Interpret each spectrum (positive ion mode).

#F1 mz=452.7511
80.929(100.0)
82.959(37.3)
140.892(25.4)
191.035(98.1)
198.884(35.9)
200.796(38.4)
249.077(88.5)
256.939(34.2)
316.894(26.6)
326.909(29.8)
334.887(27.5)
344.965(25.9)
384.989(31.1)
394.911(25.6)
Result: Likely inorganic or metal-containing ion. RT = 454 s

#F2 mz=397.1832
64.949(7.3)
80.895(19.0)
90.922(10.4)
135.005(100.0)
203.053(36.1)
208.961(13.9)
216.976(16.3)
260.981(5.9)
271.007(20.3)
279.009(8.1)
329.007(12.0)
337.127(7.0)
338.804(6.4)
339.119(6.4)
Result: Tentative composition C18H30NaO8+. RT = 444 s

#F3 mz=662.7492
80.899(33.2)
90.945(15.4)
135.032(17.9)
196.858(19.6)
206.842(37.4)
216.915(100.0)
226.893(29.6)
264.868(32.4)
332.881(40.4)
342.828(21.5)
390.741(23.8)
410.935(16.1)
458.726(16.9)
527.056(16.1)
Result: Likely inorganic or metal-containing ion. RT = 453 s

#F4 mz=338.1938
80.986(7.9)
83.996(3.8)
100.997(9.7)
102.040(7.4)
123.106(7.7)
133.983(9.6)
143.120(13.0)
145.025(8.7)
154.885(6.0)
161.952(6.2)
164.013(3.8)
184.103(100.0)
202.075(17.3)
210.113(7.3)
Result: Ion formula C16H29NNaO5+; adduct and structure open. This ion alone may not settle the call. Much of the strong signal is not assigned to this ion. RT = 442 s

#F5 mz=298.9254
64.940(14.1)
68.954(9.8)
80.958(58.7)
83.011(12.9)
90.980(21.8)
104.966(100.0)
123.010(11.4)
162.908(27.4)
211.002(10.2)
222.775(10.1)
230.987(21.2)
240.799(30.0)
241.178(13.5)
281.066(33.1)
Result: Likely inorganic or metal-containing ion. RT = 444 s

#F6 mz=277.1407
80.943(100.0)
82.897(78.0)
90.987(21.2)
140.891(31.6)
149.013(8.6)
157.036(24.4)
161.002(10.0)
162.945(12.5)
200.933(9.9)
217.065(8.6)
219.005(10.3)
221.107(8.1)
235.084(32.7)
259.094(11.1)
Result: Tentative composition C14H22NaO4+. This ion alone may not settle the call. Much of the strong signal is not assigned to this ion. RT = 445 s

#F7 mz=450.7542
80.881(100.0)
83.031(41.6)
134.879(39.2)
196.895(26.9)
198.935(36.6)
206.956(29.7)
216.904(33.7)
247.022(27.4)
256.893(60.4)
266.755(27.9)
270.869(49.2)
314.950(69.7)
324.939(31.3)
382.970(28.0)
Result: Likely inorganic or metal-containing ion. RT = 447 s

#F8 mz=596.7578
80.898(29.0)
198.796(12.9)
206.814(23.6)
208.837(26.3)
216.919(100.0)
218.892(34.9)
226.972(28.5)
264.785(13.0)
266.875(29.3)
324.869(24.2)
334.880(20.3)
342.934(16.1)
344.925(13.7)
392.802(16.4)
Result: Likely inorganic or metal-containing ion. RT = 444 s

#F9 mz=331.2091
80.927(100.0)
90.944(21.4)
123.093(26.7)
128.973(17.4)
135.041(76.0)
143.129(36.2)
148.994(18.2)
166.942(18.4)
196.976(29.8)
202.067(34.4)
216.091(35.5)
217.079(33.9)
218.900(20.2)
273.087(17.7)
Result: No annotation. RT = 449 s

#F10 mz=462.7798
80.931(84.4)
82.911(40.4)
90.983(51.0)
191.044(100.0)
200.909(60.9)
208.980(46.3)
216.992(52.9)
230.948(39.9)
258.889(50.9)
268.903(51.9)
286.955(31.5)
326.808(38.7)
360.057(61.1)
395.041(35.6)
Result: Likely inorganic or metal-containing ion. RT = 444 s

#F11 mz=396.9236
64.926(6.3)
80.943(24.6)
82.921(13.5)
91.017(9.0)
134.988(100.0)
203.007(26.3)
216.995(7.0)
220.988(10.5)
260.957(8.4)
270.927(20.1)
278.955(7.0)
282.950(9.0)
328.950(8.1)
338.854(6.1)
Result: Likely inorganic or metal-containing ion. RT = 454 s

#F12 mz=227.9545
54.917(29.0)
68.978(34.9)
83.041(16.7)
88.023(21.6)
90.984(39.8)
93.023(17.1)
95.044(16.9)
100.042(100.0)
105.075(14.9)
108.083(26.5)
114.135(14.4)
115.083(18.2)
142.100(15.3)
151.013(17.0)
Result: No annotation. RT = 451 s

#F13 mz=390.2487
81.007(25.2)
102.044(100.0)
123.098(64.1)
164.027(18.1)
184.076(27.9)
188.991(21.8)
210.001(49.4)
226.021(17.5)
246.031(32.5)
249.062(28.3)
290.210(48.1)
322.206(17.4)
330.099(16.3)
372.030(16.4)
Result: No confident match or formula. RT = 447 s

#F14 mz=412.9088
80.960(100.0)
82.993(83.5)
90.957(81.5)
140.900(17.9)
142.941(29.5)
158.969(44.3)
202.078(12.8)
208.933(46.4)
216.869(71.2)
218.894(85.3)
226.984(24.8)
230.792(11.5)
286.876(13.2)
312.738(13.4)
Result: Likely inorganic or metal-containing ion. RT = 443 s

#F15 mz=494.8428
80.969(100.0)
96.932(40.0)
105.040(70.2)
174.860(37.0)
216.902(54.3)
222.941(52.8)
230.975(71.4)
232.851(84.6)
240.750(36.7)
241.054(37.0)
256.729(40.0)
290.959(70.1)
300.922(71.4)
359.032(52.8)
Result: Likely inorganic or metal-containing ion. RT = 443 s

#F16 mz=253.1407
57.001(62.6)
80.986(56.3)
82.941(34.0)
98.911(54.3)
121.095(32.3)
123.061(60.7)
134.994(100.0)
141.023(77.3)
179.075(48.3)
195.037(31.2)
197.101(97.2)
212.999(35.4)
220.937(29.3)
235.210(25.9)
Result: Unassigned. RT = 444 s

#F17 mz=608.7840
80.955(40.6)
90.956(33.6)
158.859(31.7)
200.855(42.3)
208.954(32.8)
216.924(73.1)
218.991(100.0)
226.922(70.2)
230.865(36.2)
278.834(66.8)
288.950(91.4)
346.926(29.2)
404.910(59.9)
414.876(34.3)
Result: Likely inorganic or metal-containing ion. RT = 440 s

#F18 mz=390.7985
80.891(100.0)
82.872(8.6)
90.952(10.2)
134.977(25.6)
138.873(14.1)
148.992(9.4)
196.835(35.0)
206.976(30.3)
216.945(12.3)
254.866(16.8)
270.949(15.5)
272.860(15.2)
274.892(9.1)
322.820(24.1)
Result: Likely inorganic or metal-containing ion. RT = 453 s

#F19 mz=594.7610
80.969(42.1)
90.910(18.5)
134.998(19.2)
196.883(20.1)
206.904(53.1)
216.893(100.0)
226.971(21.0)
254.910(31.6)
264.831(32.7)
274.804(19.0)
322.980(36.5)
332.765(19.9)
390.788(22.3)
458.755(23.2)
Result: Likely inorganic or metal-containing ion. RT = 455 s

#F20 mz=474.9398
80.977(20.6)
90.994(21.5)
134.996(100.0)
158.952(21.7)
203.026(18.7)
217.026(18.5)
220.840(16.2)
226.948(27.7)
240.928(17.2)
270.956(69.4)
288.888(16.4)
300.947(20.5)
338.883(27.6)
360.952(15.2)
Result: Likely inorganic or metal-containing ion. RT = 455 s

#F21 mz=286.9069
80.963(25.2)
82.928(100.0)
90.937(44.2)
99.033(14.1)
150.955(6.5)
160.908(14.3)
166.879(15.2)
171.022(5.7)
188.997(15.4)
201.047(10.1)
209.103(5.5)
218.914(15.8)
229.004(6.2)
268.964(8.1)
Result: Likely inorganic or metal-containing ion. A better scan would help confirm this. RT = 453 s

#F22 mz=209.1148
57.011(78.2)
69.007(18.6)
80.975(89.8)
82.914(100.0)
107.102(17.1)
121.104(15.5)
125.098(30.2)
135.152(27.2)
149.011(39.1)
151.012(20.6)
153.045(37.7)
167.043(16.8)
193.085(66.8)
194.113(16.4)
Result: Unassigned. RT = 445 s

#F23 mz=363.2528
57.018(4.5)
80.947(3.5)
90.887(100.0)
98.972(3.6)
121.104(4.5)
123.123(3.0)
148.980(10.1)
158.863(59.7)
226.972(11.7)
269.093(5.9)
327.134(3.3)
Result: Tentative composition C22H35O4+. Much of the strong signal is not assigned to this ion. RT = 451 s

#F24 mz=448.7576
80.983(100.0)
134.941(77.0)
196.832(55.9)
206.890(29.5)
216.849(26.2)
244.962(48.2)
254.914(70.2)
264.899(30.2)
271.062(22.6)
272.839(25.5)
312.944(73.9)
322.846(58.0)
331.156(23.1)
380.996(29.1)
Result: Likely inorganic or metal-containing ion. RT = 449 s

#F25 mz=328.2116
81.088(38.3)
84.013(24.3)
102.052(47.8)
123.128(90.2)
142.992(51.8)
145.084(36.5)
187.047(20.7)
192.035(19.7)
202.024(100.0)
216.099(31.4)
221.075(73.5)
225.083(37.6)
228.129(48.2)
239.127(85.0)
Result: Tentative composition C17H30NO5+. Much of the strong signal is not assigned to this ion. RT = 443 s

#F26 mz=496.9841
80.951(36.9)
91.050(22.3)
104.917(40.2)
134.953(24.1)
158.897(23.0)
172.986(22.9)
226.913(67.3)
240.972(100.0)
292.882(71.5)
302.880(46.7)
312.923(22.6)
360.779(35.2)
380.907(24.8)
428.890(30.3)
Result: Likely inorganic or metal-containing ion. RT = 445 s

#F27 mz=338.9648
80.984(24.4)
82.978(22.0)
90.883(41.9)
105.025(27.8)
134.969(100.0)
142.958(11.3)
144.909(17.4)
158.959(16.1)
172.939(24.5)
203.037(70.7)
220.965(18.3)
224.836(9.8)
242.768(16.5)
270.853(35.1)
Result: Likely inorganic or metal-containing ion. RT = 444 s

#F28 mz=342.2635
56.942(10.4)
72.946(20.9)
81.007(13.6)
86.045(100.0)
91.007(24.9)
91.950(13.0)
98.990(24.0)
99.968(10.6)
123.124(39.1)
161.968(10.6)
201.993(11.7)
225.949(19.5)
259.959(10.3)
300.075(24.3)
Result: Tentative composition C19H36NO4+. A better scan would help confirm this. Much of the strong signal is not assigned to this ion. RT = 445 s

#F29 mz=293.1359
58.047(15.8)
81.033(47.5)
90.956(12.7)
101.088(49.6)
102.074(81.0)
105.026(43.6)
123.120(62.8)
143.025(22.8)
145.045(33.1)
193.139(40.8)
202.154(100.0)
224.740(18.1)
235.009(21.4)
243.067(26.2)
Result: Not annotated. RT = 445 s

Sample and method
Source: Homo sapiens
Instrument: Orbitrap Eclipse
Method: MS/MS in quadrupole linear ion trap
Material: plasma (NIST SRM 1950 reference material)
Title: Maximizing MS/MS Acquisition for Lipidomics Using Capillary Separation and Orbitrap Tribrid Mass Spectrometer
Tags: lipidomics, nanoLC, tribrid instrument
